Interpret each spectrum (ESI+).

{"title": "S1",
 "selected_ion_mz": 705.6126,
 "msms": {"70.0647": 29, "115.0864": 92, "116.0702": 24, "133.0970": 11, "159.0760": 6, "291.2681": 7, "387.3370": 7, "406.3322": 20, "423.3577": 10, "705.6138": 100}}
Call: C43H81N2O5+; most likely C43H80N2O5 as [M+H]+. No structure assigned. (p = 0.96). Elutes at 23.1 min.
Structure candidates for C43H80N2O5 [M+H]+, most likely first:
  0.17 CCCCCCCCC=CCCCCCCCC(=O)OC(C=CCCCCCCCC)CCCCCCCCC(=O)NC(CCCN)C(=O)O
  0.08 CCCCCCCCC=CCCCCCCCC(=O)OC(CCCCCCCC=CCCCCCCCC)CC(=O)NC(CCCN)C(=O)O (in silico)
  0.04 CCCCCCC=CCC=CCCCCCCCCCC(=O)OC(CCCCCCCC)CCCCCCCC(=O)NC(CCCN)C(=O)O
  0.71 other
Peak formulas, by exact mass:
  70.0647 = C4H8N+
  115.0864 = C5H11N2O+
  116.0702 = C5H10NO2+
  133.0970 = C5H13N2O2+
  159.0760 = C6H11N2O3+
  291.2681 = C20H35O+
  387.3370 = C25H43N2O+
  406.3322 = C25H44NO3+
  423.3577 = C25H47N2O3+
  705.6138 = C43H81N2O5+ precursor

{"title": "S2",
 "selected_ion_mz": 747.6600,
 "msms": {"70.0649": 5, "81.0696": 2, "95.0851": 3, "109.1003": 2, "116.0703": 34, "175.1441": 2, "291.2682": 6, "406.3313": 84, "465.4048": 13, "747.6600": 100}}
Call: Low-mass fragments fit 116.0703 C5H10NO2+, 70.0649 C4H8N+. Formula candidates: C46H87N2O5+ (100% of fragment height). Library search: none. Elutes at 23.2 min.

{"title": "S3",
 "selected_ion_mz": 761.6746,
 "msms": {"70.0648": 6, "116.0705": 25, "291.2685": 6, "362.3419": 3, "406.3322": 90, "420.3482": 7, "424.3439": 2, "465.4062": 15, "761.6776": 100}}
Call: Low-mass fragments fit 116.0705 C5H10NO2+, 70.0648 C4H8N+. No formula scored well. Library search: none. Elutes at 22.9 min.

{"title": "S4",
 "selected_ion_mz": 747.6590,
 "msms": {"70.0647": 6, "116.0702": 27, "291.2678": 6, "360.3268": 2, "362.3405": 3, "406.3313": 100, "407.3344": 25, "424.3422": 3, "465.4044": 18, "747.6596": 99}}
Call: Low-mass fragments fit 116.0702 C5H10NO2+, 70.0647 C4H8N+. No formula scored well. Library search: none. Elutes at 23.0 min.

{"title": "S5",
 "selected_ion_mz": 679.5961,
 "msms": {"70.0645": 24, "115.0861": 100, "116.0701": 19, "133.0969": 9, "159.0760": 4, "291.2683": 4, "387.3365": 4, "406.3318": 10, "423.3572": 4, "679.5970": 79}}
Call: C41H79N2O5+; most likely C41H78N2O5 as [M+H]+. No structure assigned. (p = 0.99). Elutes at 23.2 min.
Structure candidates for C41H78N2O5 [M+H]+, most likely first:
  0.30 CCCCCCCCC=CC(CCCCCCCCC(=O)NC(CCCN)C(=O)O)OC(=O)CCCCCCCCCCCCCCC
  0.06 CCCCCCCCC=CCCCCCCCC(CC(=O)NC(CCCN)C(=O)O)OC(=O)CCCCCCCCCCCCCCC (in silico)
  0.64 other
Peak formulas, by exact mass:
  70.0645 = C4H8N+
  115.0861 = C5H11N2O+
  116.0701 = C5H10NO2+
  133.0969 = C5H13N2O2+
  159.0760 = C6H11N2O3+
  406.3318 = C25H44NO3+
  423.3572 = C25H47N2O3+
  679.5970 = C41H79N2O5+ precursor

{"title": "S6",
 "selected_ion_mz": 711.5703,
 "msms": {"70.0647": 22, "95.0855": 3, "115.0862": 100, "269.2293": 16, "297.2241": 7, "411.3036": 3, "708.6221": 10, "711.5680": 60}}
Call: Best ion formula, uncertain: C44H75N2O5+. (p = 0.52). Elutes at 23.1 min.
Peak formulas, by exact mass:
  70.0647 = C4H8N+
  115.0862 = C5H11N2O+
  711.5680 = C44H75N2O5+ precursor

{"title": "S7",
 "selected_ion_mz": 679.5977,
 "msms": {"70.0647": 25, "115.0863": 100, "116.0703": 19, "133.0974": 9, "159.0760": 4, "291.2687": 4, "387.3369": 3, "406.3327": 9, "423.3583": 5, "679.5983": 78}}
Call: C41H79N2O5+; most likely C41H78N2O5 as [M+H]+. No structure assigned. (p = 0.99). Elutes at 22.9 min.
Structure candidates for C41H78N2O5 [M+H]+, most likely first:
  0.30 CCCCCCCCC=CC(CCCCCCCCC(=O)NC(CCCN)C(=O)O)OC(=O)CCCCCCCCCCCCCCC
  0.06 CCCCCCCCC=CCCCCCCCC(CC(=O)NC(CCCN)C(=O)O)OC(=O)CCCCCCCCCCCCCCC (in silico)
  0.64 other
Peak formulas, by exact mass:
  70.0647 = C4H8N+
  115.0863 = C5H11N2O+
  116.0703 = C5H10NO2+
  133.0974 = C5H13N2O2+
  159.0760 = C6H11N2O3+
  406.3327 = C25H44NO3+
  423.3583 = C25H47N2O3+
  679.5983 = C41H79N2O5+ precursor

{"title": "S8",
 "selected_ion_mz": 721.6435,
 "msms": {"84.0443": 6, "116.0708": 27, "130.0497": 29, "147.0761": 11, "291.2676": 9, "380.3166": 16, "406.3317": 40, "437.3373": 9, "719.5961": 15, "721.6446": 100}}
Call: C44H85N2O5+; most likely C44H84N2O5 as [M+H]+. No structure assigned. Class: Carboxylic acids and derivatives. This scan alone may not settle the call. (p = 0.85). Elutes at 23.0 min.
Structure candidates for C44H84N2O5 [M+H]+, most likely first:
  0.19 CCCCCCCCCC=CCCCCCCCC(=O)OC(CCCCCCCCCCC)CCCCCCCC(=O)NC(CCCN)C(=O)O
  0.08 CCCCCCCCCCC=CCCCC(CCCCCCCC(=O)NC(CCCN)C(=O)O)OC(=O)CCCCCCCCCCCCCC
  0.07 CCCCCCCCC=CCCCC(CCCCCCCC(=O)NC(CCCN)C(=O)O)OC(=O)CCCCCCCCCCCCCCCC
  0.06 CCCCCCCCCCC=CCCCCCC(CCCCCCCC(=O)NC(CCCN)C(=O)O)OC(=O)CCCCCCCCCCCC
  0.05 CCCCCCCCCC=CCCCCCCCCCC(=O)OC(CCCCCCCCC)CCCCCCCC(=O)NC(CCCN)C(=O)O
  0.55 other
Peak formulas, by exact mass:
  84.0443 = C4H6NO+
  116.0708 = C5H10NO2+
  130.0497 = C5H8NO3+
  147.0761 = C5H11N2O3+
  291.2676 = C20H35O+
  380.3166 = C23H42NO3+
  406.3317 = C25H44NO3+
  437.3373 = C25H45N2O4+
  721.6446 = C44H85N2O5+ precursor

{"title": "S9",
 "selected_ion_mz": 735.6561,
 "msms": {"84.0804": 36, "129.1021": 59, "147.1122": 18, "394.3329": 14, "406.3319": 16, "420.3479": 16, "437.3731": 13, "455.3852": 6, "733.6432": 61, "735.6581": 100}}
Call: C45H87N2O5+; most likely C45H86N2O5 as [M+H]+. No structure assigned. (p = 0.93). Elutes at 23.0 min.
Structure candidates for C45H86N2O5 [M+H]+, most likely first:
  0.15 CCCCCCCCCC=CC(CCCCCCCCC(=O)NC(CCCN)C(=O)O)OC(=O)CCCCCCCCCCCCCCCCCC
  0.85 other
Peak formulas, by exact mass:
  84.0804 = C5H10N+
  129.1021 = C6H13N2O+
  147.1122 = C6H15N2O2+
  394.3329 = C24H44NO3+
  406.3319 = C25H44NO3+
  420.3479 = C26H46NO3+
  437.3731 = C26H49N2O3+
  455.3852 = C26H51N2O4+
  735.6581 = C45H87N2O5+ precursor

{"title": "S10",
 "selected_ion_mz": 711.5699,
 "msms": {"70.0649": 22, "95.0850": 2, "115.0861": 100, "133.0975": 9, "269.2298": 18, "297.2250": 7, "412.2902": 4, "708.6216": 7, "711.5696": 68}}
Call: Best ion formula, uncertain: C44H75N2O5+. (p = 0.52). Elutes at 22.9 min.
Peak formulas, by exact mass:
  70.0649 = C4H8N+
  115.0861 = C5H11N2O+
  133.0975 = C5H13N2O2+
  711.5696 = C44H75N2O5+ precursor

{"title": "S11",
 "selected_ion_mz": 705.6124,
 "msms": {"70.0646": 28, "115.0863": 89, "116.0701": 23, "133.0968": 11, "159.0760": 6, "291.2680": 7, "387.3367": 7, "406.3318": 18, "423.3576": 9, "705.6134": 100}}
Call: C43H81N2O5+; most likely C43H80N2O5 as [M+H]+. No structure assigned. (p = 0.96). Elutes at 23.1 min.
Structure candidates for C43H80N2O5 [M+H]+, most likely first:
  0.17 CCCCCCCCC=CCCCCCCCC(=O)OC(C=CCCCCCCCC)CCCCCCCCC(=O)NC(CCCN)C(=O)O
  0.08 CCCCCCCCC=CCCCCCCCC(=O)OC(CCCCCCCC=CCCCCCCCC)CC(=O)NC(CCCN)C(=O)O (in silico)
  0.04 CCCCCCC=CCC=CCCCCCCCCCC(=O)OC(CCCCCCCC)CCCCCCCC(=O)NC(CCCN)C(=O)O
  0.71 other
Peak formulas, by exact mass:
  70.0646 = C4H8N+
  115.0863 = C5H11N2O+
  116.0701 = C5H10NO2+
  133.0968 = C5H13N2O2+
  159.0760 = C6H11N2O3+
  291.2680 = C20H35O+
  387.3367 = C25H43N2O+
  406.3318 = C25H44NO3+
  423.3576 = C25H47N2O3+
  705.6134 = C43H81N2O5+ precursor

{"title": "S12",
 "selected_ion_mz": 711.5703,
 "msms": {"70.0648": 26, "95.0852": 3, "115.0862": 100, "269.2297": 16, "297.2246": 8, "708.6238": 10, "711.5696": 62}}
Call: Best ion formula, uncertain: C44H75N2O5+. (p = 0.52). Elutes at 23.1 min.
Peak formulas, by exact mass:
  70.0648 = C4H8N+
  115.0862 = C5H11N2O+
  711.5696 = C44H75N2O5+ precursor

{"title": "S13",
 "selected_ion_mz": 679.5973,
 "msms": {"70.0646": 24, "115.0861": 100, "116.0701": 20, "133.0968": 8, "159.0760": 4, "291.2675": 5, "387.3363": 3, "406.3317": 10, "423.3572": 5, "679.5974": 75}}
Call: C41H79N2O5+; most likely C41H78N2O5 as [M+H]+. No structure assigned. (p = 0.99). Elutes at 23.1 min.
Structure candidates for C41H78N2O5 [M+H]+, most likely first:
  0.30 CCCCCCCCC=CC(CCCCCCCCC(=O)NC(CCCN)C(=O)O)OC(=O)CCCCCCCCCCCCCCC
  0.06 CCCCCCCCC=CCCCCCCCC(CC(=O)NC(CCCN)C(=O)O)OC(=O)CCCCCCCCCCCCCCC (in silico)
  0.64 other
Peak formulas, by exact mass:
  70.0646 = C4H8N+
  115.0861 = C5H11N2O+
  116.0701 = C5H10NO2+
  133.0968 = C5H13N2O2+
  159.0760 = C6H11N2O3+
  291.2675 = C20H35O+
  406.3317 = C25H44NO3+
  423.3572 = C25H47N2O3+
  679.5974 = C41H79N2O5+ precursor

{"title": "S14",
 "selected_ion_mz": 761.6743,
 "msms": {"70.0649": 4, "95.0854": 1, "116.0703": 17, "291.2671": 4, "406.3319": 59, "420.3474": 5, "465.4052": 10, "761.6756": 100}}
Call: Low-mass fragments fit 116.0703 C5H10NO2+, 70.0649 C4H8N+. No formula scored well. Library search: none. Elutes at 22.9 min.

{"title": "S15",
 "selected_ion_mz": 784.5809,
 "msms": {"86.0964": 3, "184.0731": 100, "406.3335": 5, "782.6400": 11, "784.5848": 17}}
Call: C44H83NO8P+; most likely C44H82NO8P as [M+H]+. No structure assigned. (p = 0.81). Elutes at 22.9 min.
Peak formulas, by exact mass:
  184.0731 = C5H15NO4P+
  406.3335 = C25H44NO3+
  784.5848 = C44H83NO8P+ precursor

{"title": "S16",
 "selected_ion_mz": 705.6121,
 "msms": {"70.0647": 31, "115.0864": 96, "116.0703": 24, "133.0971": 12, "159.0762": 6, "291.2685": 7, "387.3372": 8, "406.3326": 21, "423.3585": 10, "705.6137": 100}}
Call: C43H81N2O5+; most likely C43H80N2O5 as [M+H]+. No structure assigned. (p = 0.96). Elutes at 23.1 min.
Structure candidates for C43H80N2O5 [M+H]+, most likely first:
  0.17 CCCCCCCCC=CCCCCCCCC(=O)OC(C=CCCCCCCCC)CCCCCCCCC(=O)NC(CCCN)C(=O)O
  0.08 CCCCCCCCC=CCCCCCCCC(=O)OC(CCCCCCCC=CCCCCCCCC)CC(=O)NC(CCCN)C(=O)O (in silico)
  0.04 CCCCCCC=CCC=CCCCCCCCCCC(=O)OC(CCCCCCCC)CCCCCCCC(=O)NC(CCCN)C(=O)O
  0.71 other
Peak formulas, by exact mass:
  70.0647 = C4H8N+
  115.0864 = C5H11N2O+
  116.0703 = C5H10NO2+
  133.0971 = C5H13N2O2+
  159.0762 = C6H11N2O3+
  291.2685 = C20H35O+
  387.3372 = C25H43N2O+
  406.3326 = C25H44NO3+
  423.3585 = C25H47N2O3+
  705.6137 = C43H81N2O5+ precursor

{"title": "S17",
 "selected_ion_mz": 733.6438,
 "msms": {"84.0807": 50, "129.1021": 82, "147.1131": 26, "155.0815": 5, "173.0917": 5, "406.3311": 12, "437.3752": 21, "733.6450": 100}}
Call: C45H85N2O5+; most likely C45H84N2O5 as [M+H]+. No structure assigned. (p = 0.86). Elutes at 22.9 min.
Structure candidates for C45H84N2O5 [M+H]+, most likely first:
  0.50 CCCCCCCCCC=CCCCCCCCC(=O)OC(C=CCCCCCCCCC)CCCCCCCCC(=O)NC(CCCN)C(=O)O
  0.50 other
Peak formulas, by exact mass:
  84.0807 = C5H10N+
  129.1021 = C6H13N2O+
  147.1131 = C6H15N2O2+
  155.0815 = C7H11N2O2+
  173.0917 = C7H13N2O3+
  406.3311 = C25H44NO3+
  437.3752 = C26H49N2O3+
  733.6450 = C45H85N2O5+ precursor

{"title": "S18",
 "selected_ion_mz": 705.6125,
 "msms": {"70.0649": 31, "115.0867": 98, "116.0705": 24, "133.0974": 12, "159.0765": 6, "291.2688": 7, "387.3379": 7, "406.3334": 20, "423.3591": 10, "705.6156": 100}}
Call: C43H81N2O5+; most likely C43H80N2O5 as [M+H]+. No structure assigned. (p = 0.96). Elutes at 22.9 min.
Structure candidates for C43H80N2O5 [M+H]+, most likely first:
  0.17 CCCCCCCCC=CCCCCCCCC(=O)OC(C=CCCCCCCCC)CCCCCCCCC(=O)NC(CCCN)C(=O)O
  0.08 CCCCCCCCC=CCCCCCCCC(=O)OC(CCCCCCCC=CCCCCCCCC)CC(=O)NC(CCCN)C(=O)O (in silico)
  0.04 CCCCCCC=CCC=CCCCCCCCCCC(=O)OC(CCCCCCCC)CCCCCCCC(=O)NC(CCCN)C(=O)O
  0.71 other
Peak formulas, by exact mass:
  70.0649 = C4H8N+
  115.0867 = C5H11N2O+
  116.0705 = C5H10NO2+
  133.0974 = C5H13N2O2+
  159.0765 = C6H11N2O3+
  291.2688 = C20H35O+
  387.3379 = C25H43N2O+
  406.3334 = C25H44NO3+
  423.3591 = C25H47N2O3+
  705.6156 = C43H81N2O5+ precursor

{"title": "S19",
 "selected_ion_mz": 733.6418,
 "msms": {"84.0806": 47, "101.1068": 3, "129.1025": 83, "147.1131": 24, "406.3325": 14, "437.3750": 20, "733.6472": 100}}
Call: C45H85N2O5+; most likely C45H84N2O5 as [M+H]+. No structure assigned. (p = 0.85). Elutes at 23.0 min.
Structure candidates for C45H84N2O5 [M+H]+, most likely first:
  0.50 CCCCCCCCCC=CCCCCCCCC(=O)OC(C=CCCCCCCCCC)CCCCCCCCC(=O)NC(CCCN)C(=O)O
  0.50 other
Peak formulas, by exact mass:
  84.0806 = C5H10N+
  129.1025 = C6H13N2O+
  147.1131 = C6H15N2O2+
  406.3325 = C25H44NO3+
  437.3750 = C26H49N2O3+
  733.6472 = C45H85N2O5+ precursor

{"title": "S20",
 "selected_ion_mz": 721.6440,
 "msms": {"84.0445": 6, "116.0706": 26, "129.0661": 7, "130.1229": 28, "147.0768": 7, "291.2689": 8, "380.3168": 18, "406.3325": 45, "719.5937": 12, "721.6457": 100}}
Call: C44H85N2O5+; most likely C44H84N2O5 as [M+H]+. No structure assigned. This scan alone may not settle the call. (p = 0.85). Elutes at 22.9 min.
Structure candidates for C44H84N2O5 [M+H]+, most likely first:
  0.19 CCCCCCCCCC=CCCCCCCCC(=O)OC(CCCCCCCCCCC)CCCCCCCC(=O)NC(CCCN)C(=O)O
  0.08 CCCCCCCCCCC=CCCCC(CCCCCCCC(=O)NC(CCCN)C(=O)O)OC(=O)CCCCCCCCCCCCCC
  0.07 CCCCCCCCC=CCCCC(CCCCCCCC(=O)NC(CCCN)C(=O)O)OC(=O)CCCCCCCCCCCCCCCC
  0.06 CCCCCCCCCCC=CCCCCCC(CCCCCCCC(=O)NC(CCCN)C(=O)O)OC(=O)CCCCCCCCCCCC
  0.05 CCCCCCCCCC=CCCCCCCCCCC(=O)OC(CCCCCCCCC)CCCCCCCC(=O)NC(CCCN)C(=O)O
  0.55 other
Peak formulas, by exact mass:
  84.0445 = C4H6NO+
  116.0706 = C5H10NO2+
  129.0661 = C5H9N2O2+
  130.1229 = C7H16NO+
  147.0768 = C5H11N2O3+
  291.2689 = C20H35O+
  380.3168 = C23H42NO3+
  406.3325 = C25H44NO3+
  721.6457 = C44H85N2O5+ precursor

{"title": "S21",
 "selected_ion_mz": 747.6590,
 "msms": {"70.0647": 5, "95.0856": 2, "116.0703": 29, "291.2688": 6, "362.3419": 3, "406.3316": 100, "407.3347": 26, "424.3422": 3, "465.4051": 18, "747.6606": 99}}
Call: Low-mass fragments fit 116.0703 C5H10NO2+, 70.0647 C4H8N+. No formula scored well. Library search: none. Elutes at 23.0 min.

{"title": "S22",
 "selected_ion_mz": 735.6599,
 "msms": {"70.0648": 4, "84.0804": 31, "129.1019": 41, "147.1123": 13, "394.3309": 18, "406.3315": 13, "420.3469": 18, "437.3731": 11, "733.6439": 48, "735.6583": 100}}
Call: C45H87N2O5+; most likely C45H86N2O5 as [M+H]+. No structure assigned. (p = 0.93). Elutes at 23.1 min.
Structure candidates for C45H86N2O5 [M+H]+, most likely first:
  0.15 CCCCCCCCCC=CC(CCCCCCCCC(=O)NC(CCCN)C(=O)O)OC(=O)CCCCCCCCCCCCCCCCCC
  0.85 other
Peak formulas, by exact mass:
  70.0648 = C4H8N+
  84.0804 = C5H10N+
  129.1019 = C6H13N2O+
  147.1123 = C6H15N2O2+
  394.3309 = C24H44NO3+
  406.3315 = C25H44NO3+
  420.3469 = C26H46NO3+
  437.3731 = C26H49N2O3+
  735.6583 = C45H87N2O5+ precursor

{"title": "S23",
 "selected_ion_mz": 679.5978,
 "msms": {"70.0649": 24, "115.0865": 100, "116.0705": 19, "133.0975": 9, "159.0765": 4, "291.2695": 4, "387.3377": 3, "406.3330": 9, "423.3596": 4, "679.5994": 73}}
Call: C41H79N2O5+; most likely C41H78N2O5 as [M+H]+. No structure assigned. Class: Carboxylic acids and derivatives. (p = 0.99). Elutes at 22.9 min.
Structure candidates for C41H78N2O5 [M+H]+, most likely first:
  0.30 CCCCCCCCC=CC(CCCCCCCCC(=O)NC(CCCN)C(=O)O)OC(=O)CCCCCCCCCCCCCCC
  0.06 CCCCCCCCC=CCCCCCCCC(CC(=O)NC(CCCN)C(=O)O)OC(=O)CCCCCCCCCCCCCCC (in silico)
  0.64 other
Peak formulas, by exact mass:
  70.0649 = C4H8N+
  115.0865 = C5H11N2O+
  116.0705 = C5H10NO2+
  133.0975 = C5H13N2O2+
  406.3330 = C25H44NO3+
  423.3596 = C25H47N2O3+
  679.5994 = C41H79N2O5+ precursor

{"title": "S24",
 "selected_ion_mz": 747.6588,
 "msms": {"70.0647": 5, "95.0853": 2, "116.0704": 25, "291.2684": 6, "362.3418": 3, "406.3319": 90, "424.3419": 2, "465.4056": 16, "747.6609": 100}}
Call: Low-mass fragments fit 116.0704 C5H10NO2+, 70.0647 C4H8N+. Formula candidates: C46H87N2O5+ (100% of fragment height). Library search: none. Elutes at 23.0 min.

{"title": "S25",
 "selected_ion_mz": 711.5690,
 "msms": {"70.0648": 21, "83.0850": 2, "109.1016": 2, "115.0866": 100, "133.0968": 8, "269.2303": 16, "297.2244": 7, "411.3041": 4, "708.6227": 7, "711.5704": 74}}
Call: Best ion formula, uncertain: C44H75N2O5+. (p = 0.52). Elutes at 22.9 min.
Peak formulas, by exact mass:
  70.0648 = C4H8N+
  115.0866 = C5H11N2O+
  133.0968 = C5H13N2O2+
  711.5704 = C44H75N2O5+ precursor

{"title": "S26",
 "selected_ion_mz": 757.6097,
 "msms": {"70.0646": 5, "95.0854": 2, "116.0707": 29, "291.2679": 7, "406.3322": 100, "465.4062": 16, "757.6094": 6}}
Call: Best ion formula, uncertain: C44H82N2NaO6+. Another ion of the same compound would help confirm this. (p = 0.60). Elutes at 23.2 min.
Peak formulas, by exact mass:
  70.0646 = C4H8N+
  116.0707 = C5H10NO2+
  291.2679 = C20H35O+
  406.3322 = C25H44NO3+
  757.6094 = C44H82N2NaO6+ precursor

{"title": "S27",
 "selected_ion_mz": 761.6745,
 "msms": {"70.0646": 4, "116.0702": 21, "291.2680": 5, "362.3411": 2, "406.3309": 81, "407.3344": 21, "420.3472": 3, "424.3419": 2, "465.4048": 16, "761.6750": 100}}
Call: Low-mass fragments fit 116.0702 C5H10NO2+, 70.0646 C4H8N+. No formula scored well. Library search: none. Elutes at 23.2 min.

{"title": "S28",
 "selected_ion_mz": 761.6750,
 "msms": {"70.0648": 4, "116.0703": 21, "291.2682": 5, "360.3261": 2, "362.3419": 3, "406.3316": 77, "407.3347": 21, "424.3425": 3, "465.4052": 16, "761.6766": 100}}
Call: Low-mass fragments fit 116.0703 C5H10NO2+, 70.0648 C4H8N+. No formula scored well. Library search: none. Elutes at 23.2 min.

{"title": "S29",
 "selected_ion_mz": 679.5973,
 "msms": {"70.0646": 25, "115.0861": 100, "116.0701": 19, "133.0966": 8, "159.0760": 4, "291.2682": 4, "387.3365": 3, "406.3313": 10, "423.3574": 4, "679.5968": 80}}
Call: C41H79N2O5+; most likely C41H78N2O5 as [M+H]+. No structure assigned. (p = 0.99). Elutes at 23.1 min.
Structure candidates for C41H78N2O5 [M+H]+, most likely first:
  0.30 CCCCCCCCC=CC(CCCCCCCCC(=O)NC(CCCN)C(=O)O)OC(=O)CCCCCCCCCCCCCCC
  0.06 CCCCCCCCC=CCCCCCCCC(CC(=O)NC(CCCN)C(=O)O)OC(=O)CCCCCCCCCCCCCCC (in silico)
  0.64 other
Peak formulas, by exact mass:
  70.0646 = C4H8N+
  115.0861 = C5H11N2O+
  116.0701 = C5H10NO2+
  133.0966 = C5H13N2O2+
  159.0760 = C6H11N2O3+
  291.2682 = C20H35O+
  406.3313 = C25H44NO3+
  423.3574 = C25H47N2O3+
  679.5968 = C41H79N2O5+ precursor

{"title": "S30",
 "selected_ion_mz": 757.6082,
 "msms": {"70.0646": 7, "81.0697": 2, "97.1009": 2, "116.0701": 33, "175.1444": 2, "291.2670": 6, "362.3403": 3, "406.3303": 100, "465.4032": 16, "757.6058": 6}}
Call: Best ion formula, uncertain: C44H82N2NaO6+. Another ion of the same compound would help confirm this. (p = 0.67). Elutes at 23.3 min.
Peak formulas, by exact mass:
  70.0646 = C4H8N+
  116.0701 = C5H10NO2+
  757.6058 = C44H82N2NaO6+ precursor

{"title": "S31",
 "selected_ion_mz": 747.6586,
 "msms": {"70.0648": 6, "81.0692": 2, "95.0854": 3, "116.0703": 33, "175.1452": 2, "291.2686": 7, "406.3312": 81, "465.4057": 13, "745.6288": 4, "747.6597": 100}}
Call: Low-mass fragments fit 116.0703 C5H10NO2+, 70.0648 C4H8N+. Formula candidates: C46H87N2O5+ (94% of fragment height). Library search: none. Elutes at 23.2 min.

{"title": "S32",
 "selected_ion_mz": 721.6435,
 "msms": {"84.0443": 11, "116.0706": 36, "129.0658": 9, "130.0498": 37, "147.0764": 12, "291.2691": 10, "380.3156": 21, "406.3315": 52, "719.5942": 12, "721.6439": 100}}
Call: C44H85N2O5+; most likely C44H84N2O5 as [M+H]+. No structure assigned. Class: Carboxylic acids and derivatives. This scan alone may not settle the call. (p = 0.84). Elutes at 23.0 min.
Structure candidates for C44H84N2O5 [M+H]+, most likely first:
  0.19 CCCCCCCCCC=CCCCCCCCC(=O)OC(CCCCCCCCCCC)CCCCCCCC(=O)NC(CCCN)C(=O)O
  0.08 CCCCCCCCCCC=CCCCC(CCCCCCCC(=O)NC(CCCN)C(=O)O)OC(=O)CCCCCCCCCCCCCC
  0.07 CCCCCCCCC=CCCCC(CCCCCCCC(=O)NC(CCCN)C(=O)O)OC(=O)CCCCCCCCCCCCCCCC
  0.06 CCCCCCCCCCC=CCCCCCC(CCCCCCCC(=O)NC(CCCN)C(=O)O)OC(=O)CCCCCCCCCCCC
  0.05 CCCCCCCCCC=CCCCCCCCCCC(=O)OC(CCCCCCCCC)CCCCCCCC(=O)NC(CCCN)C(=O)O
  0.55 other
Peak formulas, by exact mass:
  84.0443 = C4H6NO+
  116.0706 = C5H10NO2+
  129.0658 = C5H9N2O2+
  130.0498 = C5H8NO3+
  147.0764 = C5H11N2O3+
  291.2691 = C20H35O+
  380.3156 = C23H42NO3+
  406.3315 = C25H44NO3+
  721.6439 = C44H85N2O5+ precursor

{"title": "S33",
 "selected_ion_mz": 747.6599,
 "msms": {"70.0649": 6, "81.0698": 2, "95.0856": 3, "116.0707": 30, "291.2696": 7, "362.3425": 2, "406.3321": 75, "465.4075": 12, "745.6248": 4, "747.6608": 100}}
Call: Low-mass fragments fit 116.0707 C5H10NO2+, 70.0649 C4H8N+. Formula candidates: C46H87N2O5+ (94% of fragment height). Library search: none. Elutes at 23.2 min.

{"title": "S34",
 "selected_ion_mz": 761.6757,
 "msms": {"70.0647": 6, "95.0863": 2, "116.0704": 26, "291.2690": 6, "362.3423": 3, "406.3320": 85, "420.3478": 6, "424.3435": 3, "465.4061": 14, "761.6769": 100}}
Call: Low-mass fragments fit 116.0704 C5H10NO2+, 70.0647 C4H8N+. No formula scored well. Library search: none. Elutes at 22.9 min.

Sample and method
Source: Ruegeria
Acquired on: impact II
Strain: Ofav3-42
Extract: Wet
Medium: agar
Dataset: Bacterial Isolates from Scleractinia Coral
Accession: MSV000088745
